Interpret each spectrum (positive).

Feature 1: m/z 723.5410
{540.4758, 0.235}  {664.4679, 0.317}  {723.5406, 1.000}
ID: Tentatively the lipid SM 34:2;O2 (C39H77N2O6P, [M+Na]+). Estimated probability 0.55. Observed at 317 s.
Assigned peaks: 664.4679: C36H68NNaO6P+ (C3H9N lost); 723.5406: C39H77N2NaO6P+ precursor

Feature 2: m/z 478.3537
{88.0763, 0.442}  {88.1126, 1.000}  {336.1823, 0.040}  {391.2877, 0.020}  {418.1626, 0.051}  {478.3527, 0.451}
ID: Ranked ion formulas (unconfirmed): C28H48NO5+ 0.71. The first would be C28H47NO5 as [M+H]+. Under C28H48NO5+: peaks explained: 336.1823 C18H26NO5+, 88.1126 C5H14N+, 88.0763 C4H10NO+. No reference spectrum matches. Observed at 309 s.

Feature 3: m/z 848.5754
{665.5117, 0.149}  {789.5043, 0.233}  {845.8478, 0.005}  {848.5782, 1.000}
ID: Likely the lipid PC 38:4;O (C46H84NO9P, [M+Na]+). Estimated probability 0.88. Observed at 322 s.
Assigned peaks: 789.5043: C43H75NaO9P+ (C3H9N lost); 848.5782: C46H84NNaO9P+ precursor

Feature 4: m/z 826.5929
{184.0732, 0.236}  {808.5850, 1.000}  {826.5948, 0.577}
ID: Best ion formula, uncertain: C46H85NO9P+. This scan alone may not settle the call. Estimated probability 0.59. Observed at 322 s.
Assigned peaks: 184.0732: C5H15NO4P+; 808.5850: C46H83NO8P+ (H2O lost); 826.5948: C46H85NO9P+ precursor

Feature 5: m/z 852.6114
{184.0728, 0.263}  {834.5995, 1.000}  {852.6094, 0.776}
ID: Ion C48H87NO9P+, likely [M+H]+ of C48H86NO9P; structure open. Estimated probability 0.73. Observed at 335 s.
Assigned peaks: 184.0728: C5H15NO4P+; 834.5995: C48H85NO8P+ (H2O lost); 852.6094: C48H87NO9P+ precursor

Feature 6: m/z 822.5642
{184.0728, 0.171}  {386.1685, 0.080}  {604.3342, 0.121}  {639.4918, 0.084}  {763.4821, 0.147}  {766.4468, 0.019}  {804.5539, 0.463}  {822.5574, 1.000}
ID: Likely the lipid PC 38:6;O (C46H80NO9P, [M+H]+). Estimated probability 0.80. Observed at 302 s.
Assigned peaks: 184.0728: C5H15NO4P+; 639.4918: C41H68O3P+; 804.5539: C46H79NO8P+ (H2O lost); 822.5574: C46H81NO9P+ precursor

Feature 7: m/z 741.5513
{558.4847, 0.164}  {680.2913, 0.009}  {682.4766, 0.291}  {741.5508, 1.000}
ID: Ion C39H79N2NaO7P+, likely [M+Na]+ of C39H79N2O7P; structure open. Class: Sphingolipids. Estimated probability 0.78. Observed at 339 s.
Assigned peaks: 682.4766: C36H70NNaO7P+ (C3H9N lost); 741.5508: C39H79N2NaO7P+ precursor

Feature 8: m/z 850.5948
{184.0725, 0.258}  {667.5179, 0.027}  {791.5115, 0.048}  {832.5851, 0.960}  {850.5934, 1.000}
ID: Tentatively the lipid PC 40:6;O (C48H84NO9P, [M+H]+). Estimated probability 0.64. Observed at 315 s.
Assigned peaks: 184.0725: C5H15NO4P+; 832.5851: C48H83NO8P+ (H2O lost); 850.5934: C48H85NO9P+ precursor

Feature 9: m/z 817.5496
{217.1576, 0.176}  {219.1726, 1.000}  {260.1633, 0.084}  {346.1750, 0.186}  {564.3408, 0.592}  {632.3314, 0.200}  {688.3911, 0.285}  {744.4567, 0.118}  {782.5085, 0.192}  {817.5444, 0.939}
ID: Ion C48H73N4O7+, likely [M+NH4]+ of C48H69N3O7; structure open. Estimated probability 0.74. Observed at 320 s.
Candidates for C48H69N3O7 [M+NH4]+, with the chance of each: CC(C)(C)c1cc(Cn2c(=O)n(Cc3cc(C(C)(C)C)c(O)c(C(C)(C)C)c3)c(=O)n(C(O)c3cc(C(C)(C)C)c(O)c(C(C)(C)C)c3)c2=O)cc(C(C)(C)C)c1O (in silico): 0.12; CC(C)(C)c1cc(Cn2c(=O)n(Cc3cc(C(C)(C)C)c(O)c(C(C)(C)C)c3)c(=O)n(Cc3cc(C(C)(C)C)c(O)c(C(C)(C)CO)c3)c2=O)cc(C(C)(C)C)c1O (in silico): 0.04; none of these: 0.84
Assigned peaks: 219.1726: C13H21N3+•; 346.1750: C18H24N3O4+; 564.3408: C33H46N3O5+; 632.3314: C36H46N3O7+; 744.4567: C44H62N3O7+ (C4H11N lost); 782.5085: C48H68N3O6+ (H2O + NH3 lost); 817.5444: C48H73N4O7+ precursor

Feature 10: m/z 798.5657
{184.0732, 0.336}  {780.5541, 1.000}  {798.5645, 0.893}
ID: Ion C44H81NO9P+, likely [M+H]+ of C44H80NO9P; structure open. Class: Glycerophospholipids. Estimated probability 0.89. Observed at 301 s.
Assigned peaks: 184.0732: C5H15NO4P+; 780.5541: C44H79NO8P+ (H2O lost); 798.5645: C44H81NO9P+ precursor

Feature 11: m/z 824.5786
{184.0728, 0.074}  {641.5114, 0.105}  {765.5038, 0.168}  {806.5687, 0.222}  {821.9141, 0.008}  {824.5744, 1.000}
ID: Tentatively the lipid PC 38:5;O (C46H82NO9P, [M+H]+). Estimated probability 0.59. Observed at 317 s.
Assigned peaks: 184.0728: C5H15NO4P+; 765.5038: C43H74O9P+ (C3H9N lost); 806.5687: C46H81NO8P+ (H2O lost); 824.5744: C46H83NO9P+ precursor

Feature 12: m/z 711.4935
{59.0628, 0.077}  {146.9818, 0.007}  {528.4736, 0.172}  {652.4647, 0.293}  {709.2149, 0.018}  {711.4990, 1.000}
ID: Best ion formula, uncertain: C42H67N2O7+. This ion alone may not settle the call. Observed at 325 s.

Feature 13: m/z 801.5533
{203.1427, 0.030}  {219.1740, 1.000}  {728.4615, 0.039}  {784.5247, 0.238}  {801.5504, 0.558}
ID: [M+NH4]+ of C48H69N3O6; best candidate, uncertain: Irganox 3114, CC(C)(C)c1cc(Cn2c(=O)n(Cc3cc(C(C)(C)C)c(O)c(C(C)(C)C)c3)c(=O)n(Cc3cc(C(C)(C)C)c(O)c(C(C)(C)C)c3)c2=O)cc(C(C)(C)C)c1O. Class: Benzene and substituted derivatives. Estimated probability 0.65. Observed at 337 s.
Candidates for C48H69N3O6 [M+NH4]+, with the chance of each: Irganox 3114, CC(C)(C)c1cc(Cn2c(=O)n(Cc3cc(C(C)(C)C)c(O)c(C(C)(C)C)c3)c(=O)n(Cc3cc(C(C)(C)C)c(O)c(C(C)(C)C)c3)c2=O)cc(C(C)(C)C)c1O: 0.65; none of these: 0.35
Assigned peaks: 219.1740: C15H23O+; 784.5247: C48H70N3O6+ (NH3 lost); 801.5504: C48H73N4O6+ precursor

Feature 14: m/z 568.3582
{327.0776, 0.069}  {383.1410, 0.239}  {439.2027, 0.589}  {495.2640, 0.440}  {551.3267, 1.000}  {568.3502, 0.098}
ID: Ion C34H51NO4P+, likely [M+NH4]+ of C34H47O4P; structure open. Estimated probability 0.90. Observed at 339 s.
Candidates for C34H47O4P [M+NH4]+, with the chance of each: bis(2,4-ditert-butylphenyl) phenyl phosphate, CC(C)(C)c1ccc(OP(=O)(Oc2ccccc2)Oc2ccc(C(C)(C)C)cc2C(C)(C)C)c(C(C)(C)C)c1: 0.22; CC(C)(C)c1ccc(OP(=O)(Oc2ccc(C(C)(C)C)cc2)Oc2ccc(C(C)(C)C)cc2C(C)(C)C)cc1 (in silico): 0.12; none of these: 0.66
Assigned peaks: 327.0776: C18H16O4P+; 383.1410: C22H24O4P+; 439.2027: C26H32O4P+; 495.2640: C30H40O4P+ (C4H11N lost); 551.3267: C34H48O4P+ (NH3 lost); 568.3502: C34H51NO4P+ precursor

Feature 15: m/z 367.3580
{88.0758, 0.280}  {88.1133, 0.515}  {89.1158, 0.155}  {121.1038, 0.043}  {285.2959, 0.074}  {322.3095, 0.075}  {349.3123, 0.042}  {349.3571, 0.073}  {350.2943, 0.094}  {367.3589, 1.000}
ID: Low-mass fragments fit 88.1133 C5H14N+, 88.0758 C4H10NO+. No formula scored well. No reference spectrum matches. Observed at 308 s.

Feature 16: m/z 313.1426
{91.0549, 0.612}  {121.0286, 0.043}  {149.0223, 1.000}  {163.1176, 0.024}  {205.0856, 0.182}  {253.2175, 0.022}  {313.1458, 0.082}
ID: The ion is C19H21O4+. This scan alone may not settle the call. Observed at 306 s.

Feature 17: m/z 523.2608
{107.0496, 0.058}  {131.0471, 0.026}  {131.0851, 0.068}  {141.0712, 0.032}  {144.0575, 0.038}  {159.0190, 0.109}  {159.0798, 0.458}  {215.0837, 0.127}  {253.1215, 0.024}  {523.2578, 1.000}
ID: Low-mass fragments fit 141.0712 C11H9+, 131.0851 C10H11+. No formula scored well. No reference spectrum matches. Observed at 319 s.

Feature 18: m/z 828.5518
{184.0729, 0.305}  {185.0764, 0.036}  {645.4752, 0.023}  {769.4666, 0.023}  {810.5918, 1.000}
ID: Best ion formula, uncertain: C48H79NO8P+. Observed at 333 s.

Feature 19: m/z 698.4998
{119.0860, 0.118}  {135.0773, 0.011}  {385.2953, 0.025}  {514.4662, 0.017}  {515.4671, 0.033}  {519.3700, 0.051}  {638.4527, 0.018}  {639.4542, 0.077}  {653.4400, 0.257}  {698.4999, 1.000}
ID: Mass differences fit C2H7N to 653.4400. Low-mass fragments fit 119.0860 C9H11+. Ranked ion formulas (unconfirmed): C42H68NO7+ 0.34. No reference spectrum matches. Observed at 324 s.

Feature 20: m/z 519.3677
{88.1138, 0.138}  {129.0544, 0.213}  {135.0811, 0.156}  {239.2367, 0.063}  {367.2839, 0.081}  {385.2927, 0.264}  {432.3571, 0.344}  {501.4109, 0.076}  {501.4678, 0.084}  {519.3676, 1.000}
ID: Best ion formula, uncertain: C31H51O6+. Estimated probability 0.53. Observed at 326 s.
Assigned peaks: 129.0544: C6H9O3+; 135.0811: C9H11O+; 239.2367: C16H31O+; 367.2839: C22H39O4+; 385.2927: C22H41O5+; 432.3571: C28H48O3+•; 519.3676: C31H51O6+ precursor

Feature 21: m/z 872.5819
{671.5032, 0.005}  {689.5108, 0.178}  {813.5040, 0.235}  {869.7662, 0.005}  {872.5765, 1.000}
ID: Likely the lipid PC 40:6;O (C48H84NO9P, [M+Na]+). Estimated probability 0.83. Observed at 307 s.
Assigned peaks: 813.5040: C45H75NaO9P+ (C3H9N lost); 872.5765: C48H84NNaO9P+ precursor

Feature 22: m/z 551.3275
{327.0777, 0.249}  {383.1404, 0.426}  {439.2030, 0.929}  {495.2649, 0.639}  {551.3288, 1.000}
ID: [M+H]+ of C34H47O4P; best candidate, uncertain: bis(2,4-ditert-butylphenyl) phenyl phosphate, CC(C)(C)c1ccc(OP(=O)(Oc2ccccc2)Oc2ccc(C(C)(C)C)cc2C(C)(C)C)c(C(C)(C)C)c1. Class: Organic phosphoric acids and derivatives. Estimated probability 0.55. Observed at 338 s.
Candidates for C34H47O4P [M+H]+, with the chance of each: bis(2,4-ditert-butylphenyl) phenyl phosphate, CC(C)(C)c1ccc(OP(=O)(Oc2ccccc2)Oc2ccc(C(C)(C)C)cc2C(C)(C)C)c(C(C)(C)C)c1: 0.55; none of these: 0.45
Assigned peaks: 327.0777: C18H16O4P+; 383.1404: C22H24O4P+; 439.2030: C26H32O4P+; 495.2649: C30H40O4P+ (C4H8 lost); 551.3288: C34H48O4P+ precursor

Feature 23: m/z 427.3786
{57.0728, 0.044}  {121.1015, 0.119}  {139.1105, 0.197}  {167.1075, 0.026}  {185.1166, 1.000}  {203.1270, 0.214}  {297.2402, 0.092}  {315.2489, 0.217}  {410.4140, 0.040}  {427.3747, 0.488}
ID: Ion C26H51O4+, likely [M+H]+ of C26H50O4; structure open. Class: Fatty Acyls. This scan alone may not settle the call. Estimated probability 0.92. Observed at 334 s.
Candidates for C26H50O4 [M+H]+, with the chance of each: Dioctyl sebacate, CCCCCCCCOC(=O)CCCCCCCCC(=O)OCCCCCCCC: 0.30; bis(6-methylheptyl) decanedioate, CC(C)CCCCCOC(=O)CCCCCCCCC(=O)OCCCCCC(C)C: 0.07; bis (2ethylhexyl) sebacate, CCCCC(CC)COC(=O)CCCCCCCCC(=O)OCC(CC)CCCC: 0.06; none of these: 0.57
Assigned peaks: 121.1015: C9H13+; 185.1166: C10H17O3+; 203.1270: C10H19O4+; 427.3747: C26H51O4+ precursor

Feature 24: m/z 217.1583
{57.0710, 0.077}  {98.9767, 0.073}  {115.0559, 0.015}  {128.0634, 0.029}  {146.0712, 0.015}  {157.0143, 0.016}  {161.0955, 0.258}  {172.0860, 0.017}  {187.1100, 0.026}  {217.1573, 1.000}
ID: Best ion formula, uncertain: C15H21O+. The call may need more than this one scan. Estimated probability 0.54. Observed at 316 s.
Assigned peaks: 57.0710: C4H9+; 161.0955: C11H13O+ (C4H8 lost); 217.1573: C15H21O+ precursor

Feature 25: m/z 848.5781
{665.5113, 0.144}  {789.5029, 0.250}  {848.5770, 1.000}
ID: Likely the lipid PC 38:4;O (C46H84NO9P, [M+Na]+). Estimated probability 0.88. Observed at 335 s.
Assigned peaks: 789.5029: C43H75NaO9P+ (C3H9N lost); 848.5770: C46H84NNaO9P+ precursor

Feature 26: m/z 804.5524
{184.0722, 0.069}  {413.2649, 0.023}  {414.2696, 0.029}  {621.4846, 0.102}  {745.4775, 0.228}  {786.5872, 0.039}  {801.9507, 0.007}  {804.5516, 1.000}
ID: Ion C44H80NNaO8P+, likely [M+Na]+ of C44H80NO8P; structure open. Class: Glycerophospholipids. Estimated probability 0.70. Observed at 304 s.
Assigned peaks: 745.4775: C41H71NaO8P+ (C3H9N lost); 804.5516: C44H80NNaO8P+ precursor

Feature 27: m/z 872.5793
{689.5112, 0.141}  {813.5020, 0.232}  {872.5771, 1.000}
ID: Likely the lipid PC 40:6;O (C48H84NO9P, [M+Na]+). Estimated probability 0.83. Observed at 317 s.
Assigned peaks: 813.5020: C45H75NaO9P+ (C3H9N lost); 872.5771: C48H84NNaO9P+ precursor

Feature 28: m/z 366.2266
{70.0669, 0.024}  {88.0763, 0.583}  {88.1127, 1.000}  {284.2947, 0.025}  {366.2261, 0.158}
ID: Ranked ion formulas (unconfirmed): C20H32NO5+ 0.55. Under C20H32NO5+: fragment formulas: 88.1127 C5H14N+, 88.0763 C4H10NO+. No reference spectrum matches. Observed at 313 s.

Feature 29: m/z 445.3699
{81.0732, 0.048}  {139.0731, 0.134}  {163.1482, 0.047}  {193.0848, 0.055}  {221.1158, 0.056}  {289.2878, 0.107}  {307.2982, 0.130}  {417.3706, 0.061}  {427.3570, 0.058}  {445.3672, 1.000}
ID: The ion is C29H49O3+. Estimated probability 0.98. Observed at 306 s.
Assigned peaks: 163.1482: C12H19+; 193.0848: C11H13O3+; 289.2878: C21H37+; 307.2982: C21H39O+; 417.3706: C28H49O2+ (CO lost); 427.3570: C29H47O2+ (H2O lost); 445.3672: C29H49O3+ precursor

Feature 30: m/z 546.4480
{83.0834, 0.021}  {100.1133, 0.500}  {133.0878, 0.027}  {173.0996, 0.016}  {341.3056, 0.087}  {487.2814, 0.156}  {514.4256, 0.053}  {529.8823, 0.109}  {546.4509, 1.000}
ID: Best ion formula, uncertain: C34H60NO4+. Estimated probability 0.73. Observed at 334 s.
Assigned peaks: 100.1133: C6H14N+; 341.3056: C21H41O3+; 514.4256: C33H56NO3+ (CH4O lost); 546.4509: C34H60NO4+ precursor

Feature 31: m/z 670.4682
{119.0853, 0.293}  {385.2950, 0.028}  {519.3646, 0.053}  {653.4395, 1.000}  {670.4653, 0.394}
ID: Ion C40H64NO7+, likely [M+NH4]+ of C40H60O7; structure open. Estimated probability 0.78. Observed at 324 s.
Candidates for C40H60O7 [M+NH4]+, with the chance of each: CCCCCCCCCCCCCCCCCC(=O)OCC(O)C1OC(c2ccc(C)cc2)OC2COC(c3ccc(C)cc3)OC21: 0.30; CCCCCCCCCCCCCCCCCC(=O)OCC(O)C1OC(c2ccc(C)c(C)c2)OC2COC(c3ccccc3)OC21 (in silico): 0.03; CCCCCCCCCCCCCCCC(=O)OCC(O)C1OC(c2ccc(CC)cc2)OC2COC(c3ccc(CC)cc3)OC21 (in silico): 0.03; none of these: 0.64
Assigned peaks: 119.0853: C9H11+; 653.4395: C40H61O7+ (NH3 lost); 670.4653: C40H64NO7+ precursor

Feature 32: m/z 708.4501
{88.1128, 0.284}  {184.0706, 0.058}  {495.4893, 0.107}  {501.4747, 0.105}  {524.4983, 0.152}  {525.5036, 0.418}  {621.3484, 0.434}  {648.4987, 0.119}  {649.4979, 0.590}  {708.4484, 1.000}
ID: Low-mass fragments fit 88.1128 C5H14N+. No formula scored well. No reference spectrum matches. Observed at 325 s.

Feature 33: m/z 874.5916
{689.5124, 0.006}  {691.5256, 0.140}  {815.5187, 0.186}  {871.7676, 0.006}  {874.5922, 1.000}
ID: Likely the lipid PC 40:6;O (C48H84NO9P, [M+Na]+). The selected precursor is its M+2 isotope peak. Estimated probability 0.73. Observed at 318 s.

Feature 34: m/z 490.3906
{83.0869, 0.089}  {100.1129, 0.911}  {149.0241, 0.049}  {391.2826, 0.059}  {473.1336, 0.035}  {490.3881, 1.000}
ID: Ion C30H52NO4+, likely [M+H]+ of C30H51NO4; structure open. Estimated probability 0.87. Observed at 319 s.
Assigned peaks: 100.1129: C6H14N+; 149.0241: C8H5O3+; 391.2826: C24H39O4+ (C6H13N lost); 490.3881: C30H52NO4+ precursor

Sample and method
Sample origin: Ovis aries
This injection: material: plasma; treatment: gestational BPA; dose: low
Project: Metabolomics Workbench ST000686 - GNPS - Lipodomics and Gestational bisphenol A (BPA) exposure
